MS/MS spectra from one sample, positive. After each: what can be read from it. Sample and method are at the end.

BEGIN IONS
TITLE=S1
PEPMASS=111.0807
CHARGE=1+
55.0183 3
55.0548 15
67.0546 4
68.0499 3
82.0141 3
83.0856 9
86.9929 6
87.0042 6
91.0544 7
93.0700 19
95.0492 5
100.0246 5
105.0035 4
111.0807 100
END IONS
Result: Ion C7H11O+, likely [M+H]+ of C7H10O; structure open. Retention 2.7 min.
Assigned peaks: 55.0183 C3H3O+ (loss of C4H8); 55.0548 C4H7+ (loss of C3H4O); 67.0546 C5H7+ (loss of C2H4O); 83.0856 C6H11+ (loss of CO); 93.0700 C7H9+ (loss of H2O); 95.0492 C6H7O+ (loss of CH4); 111.0807 C7H11O+ precursor

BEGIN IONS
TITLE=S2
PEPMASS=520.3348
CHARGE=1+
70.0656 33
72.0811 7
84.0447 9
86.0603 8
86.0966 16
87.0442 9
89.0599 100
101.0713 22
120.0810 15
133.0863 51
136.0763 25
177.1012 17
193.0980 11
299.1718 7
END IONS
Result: Ion formula probably C22H50NO12+. Class: Organooxygen compounds. Retention 2.7 min.
Assigned peaks: 87.0442 C4H7O2+; 89.0599 C4H9O2+; 133.0863 C6H13O3+; 299.1718 C12H27O8+

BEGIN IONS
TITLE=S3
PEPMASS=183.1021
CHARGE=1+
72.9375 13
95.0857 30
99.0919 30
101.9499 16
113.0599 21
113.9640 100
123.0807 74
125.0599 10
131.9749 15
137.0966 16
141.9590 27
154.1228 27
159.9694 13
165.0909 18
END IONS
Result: Ion C10H15O3+, likely [M+H]+ of C10H14O3; structure open. Some main peaks are unassigned, so the spectrum may be mixed. Retention 2.7 min.

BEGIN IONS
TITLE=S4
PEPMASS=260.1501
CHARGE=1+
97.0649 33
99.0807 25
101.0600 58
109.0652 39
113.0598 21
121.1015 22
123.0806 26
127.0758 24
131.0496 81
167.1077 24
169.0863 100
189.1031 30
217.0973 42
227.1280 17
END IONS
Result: Ion C12H22NO5+, likely [M+NH4]+ of C12H18O5; structure open. Retention 2.7 min.
Assigned peaks: 97.0649 C6H9O+; 99.0807 C6H11O+; 101.0600 C5H9O2+; 109.0652 C7H9O+; 113.0598 C6H9O2+; 121.1015 C9H13+; 123.0806 C8H11O+; 127.0758 C7H11O2+; 131.0496 C9H7O+; 167.1077 C10H15O2+ (loss of C2H7NO3); 169.0863 C9H13O3+ (loss of C3H9NO2)

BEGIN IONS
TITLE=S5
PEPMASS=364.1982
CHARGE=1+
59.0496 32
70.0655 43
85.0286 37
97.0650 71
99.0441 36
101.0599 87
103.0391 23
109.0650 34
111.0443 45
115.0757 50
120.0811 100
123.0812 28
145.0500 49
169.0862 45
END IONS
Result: Ion formula probably C16H30NO8+. This ion alone may not settle the call. Retention 2.7 min.
Assigned peaks: 59.0496 C3H7O+; 70.0655 C4H8N+; 85.0286 C4H5O2+; 97.0650 C6H9O+; 99.0441 C5H7O2+; 101.0599 C5H9O2+; 103.0391 C4H7O3+; 109.0650 C7H9O+; 111.0443 C6H7O2+; 115.0757 C6H11O2+; 120.0811 C8H10N+; 123.0812 C8H11O+; 145.0500 C6H9O4+; 169.0862 C9H13O3+

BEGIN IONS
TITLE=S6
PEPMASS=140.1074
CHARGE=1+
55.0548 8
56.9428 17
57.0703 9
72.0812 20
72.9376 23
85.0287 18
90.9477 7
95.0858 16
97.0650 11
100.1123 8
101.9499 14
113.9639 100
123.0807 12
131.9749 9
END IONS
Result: Ion formula probably C8H14NO+. Some main peaks are unassigned, so the spectrum may be mixed. Retention 2.8 min.

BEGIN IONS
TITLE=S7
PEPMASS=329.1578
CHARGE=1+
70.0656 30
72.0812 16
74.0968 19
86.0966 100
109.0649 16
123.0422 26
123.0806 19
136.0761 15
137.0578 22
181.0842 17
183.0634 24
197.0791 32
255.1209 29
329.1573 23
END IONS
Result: Low-mass fragments fit 136.0761 C8H10NO+, 123.0806 C8H11O+, 109.0649 C7H9O+, 86.0966 C5H12N+, 74.0968 C4H12N+, 72.0812 C4H10N+, 70.0656 C4H8N+. Commonly read as 136.0761 (tyrosine immonium), 86.0966 (leucine or isoleucine immonium), 70.0656 (proline immonium), though other structures fit. Retention 2.8 min.

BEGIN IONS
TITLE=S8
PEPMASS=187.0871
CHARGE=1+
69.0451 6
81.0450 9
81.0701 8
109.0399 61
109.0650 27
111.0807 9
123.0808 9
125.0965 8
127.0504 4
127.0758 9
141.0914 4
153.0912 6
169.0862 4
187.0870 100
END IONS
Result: Ion C11H11N2O+, likely [M+H]+ of C11H10N2O; structure open. Retention 2.8 min.
Assigned peaks: 69.0451 C3H5N2+; 81.0450 C4H5N2+; 109.0399 C5H5N2O+ (loss of C6H6); 109.0650 C7H9O+ (loss of C4H2N2); 187.0870 C11H11N2O+ precursor

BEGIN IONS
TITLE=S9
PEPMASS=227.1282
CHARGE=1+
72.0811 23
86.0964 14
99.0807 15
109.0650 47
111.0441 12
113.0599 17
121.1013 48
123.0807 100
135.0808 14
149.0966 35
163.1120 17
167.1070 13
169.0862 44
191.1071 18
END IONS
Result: Precursor loses 2 H2O to 191.1071, C2H4O2 to 167.1070, CH2O2 + H2O to 163.1120. Low-mass fragments fit 163.1120 C11H15O+, 149.0966 C10H13O+, 135.0808 C9H11O+, 123.0807 C8H11O+, 121.1013 C9H13+, 113.0599 C6H9O2+, 111.0441 C6H7O2+, 109.0650 C7H9O+, 99.0807 C6H11O+, 86.0964 C5H12N+, 72.0811 C4H10N+. Retention 2.8 min.

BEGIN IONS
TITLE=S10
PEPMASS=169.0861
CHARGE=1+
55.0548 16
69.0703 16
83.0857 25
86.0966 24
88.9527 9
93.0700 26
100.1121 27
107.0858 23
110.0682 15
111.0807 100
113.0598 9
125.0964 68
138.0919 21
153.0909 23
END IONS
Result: Precursor loses CO2 to 125.0964, C3H2O3 to 83.0857. Low-mass fragments fit 125.0964 C8H13O+, 113.0598 C6H9O2+, 111.0807 C7H11O+, 107.0858 C8H11+, 93.0700 C7H9+, 83.0857 C6H11+, 69.0703 C5H9+, 55.0548 C4H7+. Retention 2.9 min.

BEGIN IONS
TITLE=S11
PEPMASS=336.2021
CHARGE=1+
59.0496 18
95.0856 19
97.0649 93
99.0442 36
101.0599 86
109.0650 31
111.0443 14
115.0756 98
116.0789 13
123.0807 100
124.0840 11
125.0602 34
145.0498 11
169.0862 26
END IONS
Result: Ion C15H30NO7+, likely [M+NH4]+ of C15H26O7; structure open. Retention 2.9 min.
Assigned peaks: 59.0496 C3H7O+; 95.0856 C7H11+; 97.0649 C6H9O+; 99.0442 C5H7O2+; 101.0599 C5H9O2+; 109.0650 C7H9O+; 111.0443 C6H7O2+; 115.0756 C6H11O2+; 123.0807 C8H11O+; 125.0602 C7H9O2+; 145.0498 C6H9O4+; 169.0862 C9H13O3+

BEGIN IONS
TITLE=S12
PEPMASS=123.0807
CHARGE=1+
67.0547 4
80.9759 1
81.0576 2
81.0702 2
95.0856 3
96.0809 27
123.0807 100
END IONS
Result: Ion C8H11O+, likely [M+H]+ of C8H10O; structure open. Retention 3.0 min.

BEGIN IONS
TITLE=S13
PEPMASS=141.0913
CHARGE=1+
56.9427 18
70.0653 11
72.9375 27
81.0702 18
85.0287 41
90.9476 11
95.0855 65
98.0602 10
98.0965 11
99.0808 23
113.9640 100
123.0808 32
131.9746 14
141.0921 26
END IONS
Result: Precursor loses H2O to 123.0808, C2H2O to 99.0808, CH2O2 to 95.0855, C4H8 to 85.0287. Low-mass fragments fit 123.0808 C8H11O+, 99.0808 C6H11O+, 98.0602 C5H8NO+, 95.0855 C7H11+, 85.0287 C4H5O2+, 81.0702 C6H9+, 70.0653 C4H8N+. Retention 3.0 min.

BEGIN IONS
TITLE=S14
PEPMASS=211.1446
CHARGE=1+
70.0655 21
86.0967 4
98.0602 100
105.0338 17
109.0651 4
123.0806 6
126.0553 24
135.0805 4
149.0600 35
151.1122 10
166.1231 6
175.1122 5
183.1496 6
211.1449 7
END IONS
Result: Ion C11H19N2O2+, likely [M+H]+ of C11H18N2O2; structure open. Class: Carboxylic acids and derivatives. Retention 3.1 min.
Assigned peaks: 70.0655 C4H8N+; 86.0967 C5H12N+; 98.0602 C5H8NO+; 105.0338 C7H5O+; 123.0806 C8H11O+ (loss of C3H8N2O); 126.0553 C6H8NO2+ (loss of C5H11N); 135.0805 C9H11O+ (loss of C2H8N2O); 151.1122 C10H15O+ (loss of CH4N2O); 166.1231 C10H16NO+ (loss of CH3NO); 183.1496 C10H19N2O+ (loss of CO); 211.1449 C11H19N2O2+ precursor

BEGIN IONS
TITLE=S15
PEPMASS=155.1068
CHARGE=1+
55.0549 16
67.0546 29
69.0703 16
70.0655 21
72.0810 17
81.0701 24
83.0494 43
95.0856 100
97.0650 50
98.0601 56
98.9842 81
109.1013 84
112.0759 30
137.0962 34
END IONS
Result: Precursor loses H2O to 137.0962, CH2O2 to 109.1013, C2H4O2 to 95.0856. Low-mass fragments fit 137.0962 C9H13O+, 112.0759 C6H10NO+, 109.1013 C8H13+, 97.0650 C6H9O+, 95.0856 C7H11+, 83.0494 C5H7O+, 81.0701 C6H9+, 69.0703 C5H9+, 67.0546 C5H7+, 55.0549 C4H7+. Retention 3.1 min.

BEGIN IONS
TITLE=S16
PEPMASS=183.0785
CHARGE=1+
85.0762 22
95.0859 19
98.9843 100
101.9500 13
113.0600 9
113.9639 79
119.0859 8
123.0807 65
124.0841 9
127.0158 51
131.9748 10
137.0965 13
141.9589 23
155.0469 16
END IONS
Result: Tentatively Triethyl phosphate, CCOP(=O)(OCC)OCC or a related isomer (C6H15O4P, [M+H]+). Some main peaks are unassigned, so the spectrum may be mixed. Retention 3.1 min.

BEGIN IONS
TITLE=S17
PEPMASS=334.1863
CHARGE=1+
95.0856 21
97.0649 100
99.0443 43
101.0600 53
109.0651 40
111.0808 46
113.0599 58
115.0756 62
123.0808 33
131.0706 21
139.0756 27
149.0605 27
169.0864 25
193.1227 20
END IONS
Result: Ion C15H28NO7+, likely [M+NH4]+ of C15H24O7; structure open. Retention 3.1 min.
Assigned peaks: 95.0856 C7H11+; 97.0649 C6H9O+; 99.0443 C5H7O2+; 101.0600 C5H9O2+; 109.0651 C7H9O+; 111.0808 C7H11O+; 113.0599 C6H9O2+; 115.0756 C6H11O2+; 123.0808 C8H11O+; 131.0706 C6H11O3+; 139.0756 C8H11O2+; 149.0605 C9H9O2+; 169.0864 C9H13O3+; 193.1227 C12H17O2+

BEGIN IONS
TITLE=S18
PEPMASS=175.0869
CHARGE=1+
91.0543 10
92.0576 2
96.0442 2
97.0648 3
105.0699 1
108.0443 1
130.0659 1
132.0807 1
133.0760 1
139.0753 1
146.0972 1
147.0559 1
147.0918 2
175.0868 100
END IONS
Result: Ion C10H11N2O+, likely [M+H]+ of C10H10N2O; structure open. Retention 3.1 min.
Assigned peaks: 91.0543 C7H7+ (loss of C3H4N2O); 96.0442 C5H6NO+ (loss of C5H5N); 97.0648 C6H9O+ (loss of C4H2N2); 105.0699 C8H9+ (loss of C2H2N2O); 108.0443 C6H6NO+ (loss of C4H5N); 130.0659 C9H8N+ (loss of CH3NO); 132.0807 C9H10N+ (loss of HNCO); 133.0760 C8H9N2+ (loss of C2H2O); 147.0559 C8H7N2O+ (loss of C2H4); 147.0918 C9H11N2+ (loss of CO); 175.0868 C10H11N2O+ precursor
Possible structures for C10H10N2O [M+H]+ (probability): 4-benzyl-1,4-dihydropyrazol-5-one, O=C1NN=CC1Cc1ccccc1 0.11; 6-oxo-2,3,4,5-tetrahydro-1H-isoquinoline-1-carbonitrile, N#CC1NCCC2=C1C=CC(=O)C2 0.04; 2-(2-phenylethyl)-1,3,4-oxadiazole, c1ccc(CCc2nnco2)cc1 0.04; none of these 0.81

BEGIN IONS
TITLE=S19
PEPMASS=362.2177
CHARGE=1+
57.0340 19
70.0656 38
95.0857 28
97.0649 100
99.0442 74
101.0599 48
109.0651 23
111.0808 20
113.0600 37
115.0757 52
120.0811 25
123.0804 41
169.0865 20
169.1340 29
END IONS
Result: Ion formula probably C17H32NO7+. Retention 3.1 min.
Assigned peaks: 57.0340 C3H5O+; 70.0656 C4H8N+; 95.0857 C7H11+; 97.0649 C6H9O+; 99.0442 C5H7O2+; 101.0599 C5H9O2+; 109.0651 C7H9O+; 111.0808 C7H11O+; 113.0600 C6H9O2+; 115.0757 C6H11O2+; 120.0811 C8H10N+; 123.0804 C8H11O+; 169.0865 C9H13O3+
Possible structures for C17H28O7 [M+NH4]+ (probability): Monic acid A, CC(=CC(=O)O)CC1OCC(CC2OC2C(C)C(C)O)C(O)C1O 0.18; none of these 0.82

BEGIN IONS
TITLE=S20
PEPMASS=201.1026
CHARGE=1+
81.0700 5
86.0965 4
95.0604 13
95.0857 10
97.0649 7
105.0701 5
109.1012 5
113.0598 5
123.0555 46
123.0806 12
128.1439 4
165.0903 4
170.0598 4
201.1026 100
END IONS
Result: Ion formula probably C12H13N2O+. Retention 3.2 min.
Assigned peaks: 81.0700 C6H9+; 95.0604 C5H7N2+; 97.0649 C6H9O+; 105.0701 C8H9+ (loss of C4H4N2O); 123.0555 C6H7N2O+ (loss of C6H6); 123.0806 C8H11O+ (loss of C4H2N2); 170.0598 C11H8NO+ (loss of CH5N); 201.1026 C12H13N2O+ precursor

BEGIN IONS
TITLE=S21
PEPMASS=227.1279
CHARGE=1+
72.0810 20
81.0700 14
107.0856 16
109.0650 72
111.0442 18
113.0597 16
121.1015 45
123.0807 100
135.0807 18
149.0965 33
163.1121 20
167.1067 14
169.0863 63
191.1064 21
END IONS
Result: Precursor loses 2 H2O to 191.1064, C2H4O2 to 167.1067, CH2O2 + H2O to 163.1121, C6H10O4 to 81.0700. Low-mass fragments fit 163.1121 C11H15O+, 149.0965 C10H13O+, 135.0807 C9H11O+, 123.0807 C8H11O+, 121.1015 C9H13+, 111.0442 C6H7O2+, 109.0650 C7H9O+, 107.0856 C8H11+, 81.0700 C6H9+, 72.0810 C4H10N+. Retention 3.2 min.

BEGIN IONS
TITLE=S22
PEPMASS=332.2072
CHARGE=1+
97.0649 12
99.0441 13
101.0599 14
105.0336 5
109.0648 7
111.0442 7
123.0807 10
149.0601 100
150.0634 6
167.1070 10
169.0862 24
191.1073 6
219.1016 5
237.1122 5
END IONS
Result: Ion C16H30NO6+, likely [M+NH4]+ of C16H26O6; structure open. A better scan would help confirm this. Retention 3.2 min.
Assigned peaks: 97.0649 C6H9O+; 99.0441 C5H7O2+; 101.0599 C5H9O2+; 105.0336 C7H5O+; 109.0648 C7H9O+; 111.0442 C6H7O2+; 123.0807 C8H11O+; 149.0601 C9H9O2+; 167.1070 C10H15O2+; 169.0862 C9H13O3+; 219.1016 C13H15O3+; 237.1122 C13H17O4+ (loss of C3H13NO2)

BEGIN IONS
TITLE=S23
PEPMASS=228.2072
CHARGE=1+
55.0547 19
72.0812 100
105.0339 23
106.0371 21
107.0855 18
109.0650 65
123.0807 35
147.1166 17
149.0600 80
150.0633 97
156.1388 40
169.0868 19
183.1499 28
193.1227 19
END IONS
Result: Ion formula probably C12H26N3O+. A better scan would help confirm this. Retention 3.2 min.
Assigned peaks: 55.0547 C4H7+; 72.0812 C4H10N+; 105.0339 C7H5O+; 107.0855 C8H11+; 109.0650 C7H9O+; 123.0807 C8H11O+; 156.1388 C9H18NO+ (loss of C3H8N2); 183.1499 C10H19N2O+ (loss of C2H7N)

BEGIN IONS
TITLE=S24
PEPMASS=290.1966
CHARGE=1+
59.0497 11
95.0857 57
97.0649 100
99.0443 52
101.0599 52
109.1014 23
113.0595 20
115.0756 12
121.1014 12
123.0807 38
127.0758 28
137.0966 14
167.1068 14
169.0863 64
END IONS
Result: Ion C14H28NO5+, likely [M+NH4]+ of C14H24O5; structure open. Retention 3.2 min.
Assigned peaks: 59.0497 C3H7O+; 95.0857 C7H11+; 97.0649 C6H9O+; 99.0443 C5H7O2+; 101.0599 C5H9O2+; 109.1014 C8H13+; 113.0595 C6H9O2+; 115.0756 C6H11O2+; 121.1014 C9H13+; 123.0807 C8H11O+; 127.0758 C7H11O2+; 137.0966 C9H13O+

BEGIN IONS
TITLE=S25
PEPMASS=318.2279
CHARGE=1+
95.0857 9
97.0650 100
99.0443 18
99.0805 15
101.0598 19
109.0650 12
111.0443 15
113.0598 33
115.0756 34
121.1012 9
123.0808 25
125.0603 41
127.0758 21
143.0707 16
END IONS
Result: Ion C16H32NO5+, likely [M+NH4]+ of C16H28O5; structure open. Retention 3.2 min.
Assigned peaks: 95.0857 C7H11+; 97.0650 C6H9O+; 99.0443 C5H7O2+; 99.0805 C6H11O+; 101.0598 C5H9O2+; 109.0650 C7H9O+; 111.0443 C6H7O2+; 113.0598 C6H9O2+; 115.0756 C6H11O2+; 121.1012 C9H13+; 123.0808 C8H11O+; 125.0603 C7H9O2+; 127.0758 C7H11O2+; 143.0707 C7H11O3+

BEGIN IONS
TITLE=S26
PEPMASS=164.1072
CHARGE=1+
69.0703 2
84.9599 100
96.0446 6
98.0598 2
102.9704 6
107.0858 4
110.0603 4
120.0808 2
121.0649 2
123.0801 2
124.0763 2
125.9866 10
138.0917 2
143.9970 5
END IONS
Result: The ion is C10H14NO+. A better scan would help confirm this. Some main peaks are unassigned, so the spectrum may be mixed. Retention 3.3 min.

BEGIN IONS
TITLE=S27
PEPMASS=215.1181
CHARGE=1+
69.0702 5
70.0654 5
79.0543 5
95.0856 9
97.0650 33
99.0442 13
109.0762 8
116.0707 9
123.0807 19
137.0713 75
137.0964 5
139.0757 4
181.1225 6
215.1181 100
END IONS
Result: Tentatively Butrepyrazinone, Cc1nc(Cc2ccccc2)c(=O)[nH]c1C or a related isomer (C13H14N2O, [M+H]+). Retention 3.4 min.
Assigned peaks: 69.0702 C5H9+; 70.0654 C4H8N+; 79.0543 C6H7+; 95.0856 C7H11+; 97.0650 C6H9O+; 109.0762 C6H9N2+; 123.0807 C8H11O+ (loss of C5H4N2); 137.0713 C7H9N2O+ (loss of C6H6); 137.0964 C9H13O+ (loss of C4H2N2); 215.1181 C13H15N2O+ precursor
Possible structures for C13H14N2O [M+H]+ (probability): Butrepyrazinone, Cc1nc(Cc2ccccc2)c(=O)[nH]c1C 0.39; 5-benzyl-4,6-dimethyl-1H-pyrimidin-2-one, Cc1nc(=O)[nH]c(C)c1Cc1ccccc1 0.04; none of these 0.57

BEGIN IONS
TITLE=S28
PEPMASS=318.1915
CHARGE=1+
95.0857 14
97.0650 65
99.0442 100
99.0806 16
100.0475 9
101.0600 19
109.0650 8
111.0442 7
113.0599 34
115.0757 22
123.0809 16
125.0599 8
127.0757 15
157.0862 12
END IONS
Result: Ion C15H28NO6+, likely [M+NH4]+ of C15H24O6; structure open. Retention 3.4 min.
Assigned peaks: 95.0857 C7H11+; 97.0650 C6H9O+; 99.0442 C5H7O2+; 99.0806 C6H11O+; 101.0600 C5H9O2+; 109.0650 C7H9O+; 111.0442 C6H7O2+; 113.0599 C6H9O2+; 115.0757 C6H11O2+; 123.0809 C8H11O+; 125.0599 C7H9O2+; 127.0757 C7H11O2+; 157.0862 C8H13O3+
Possible structures for C15H24O6 [M+NH4]+ (probability): CC=COC1C(C2COC(C)(C)O2)OC2OC(C)(C)OC21 0.11; none of these 0.89

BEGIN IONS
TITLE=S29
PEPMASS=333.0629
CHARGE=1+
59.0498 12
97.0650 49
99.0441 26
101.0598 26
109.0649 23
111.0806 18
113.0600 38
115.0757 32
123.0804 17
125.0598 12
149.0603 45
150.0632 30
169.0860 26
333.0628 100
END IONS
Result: [M+Na]+ of C12H14N4O4S; best candidate, uncertain: Sulfadimethoxine, COc1cc(NS(=O)(=O)c2ccc(N)cc2)nc(OC)n1. Class: Benzene and substituted derivatives. This ion alone may not settle the call. Retention 3.4 min.
Assigned peaks: 59.0498 C3H7O+; 97.0650 C6H9O+; 99.0441 C5H7O2+; 101.0598 C5H9O2+; 109.0649 C7H9O+; 111.0806 C7H11O+; 113.0600 C6H9O2+; 115.0757 C6H11O2+; 123.0804 C8H11O+; 125.0598 C7H9O2+; 149.0603 C9H9O2+; 150.0632 C5H9N3NaO+; 169.0860 C9H13O3+; 333.0628 C12H14N4NaO4S+ precursor

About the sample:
Organism or sample type: Homo sapiens
Instrument: Q Exactive
Treatment: hydrogen peroxide bleaching
Material: tooth crown (enamel and dentin)
Method: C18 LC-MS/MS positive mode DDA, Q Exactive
Data set: phase 3 300 human teeth samples
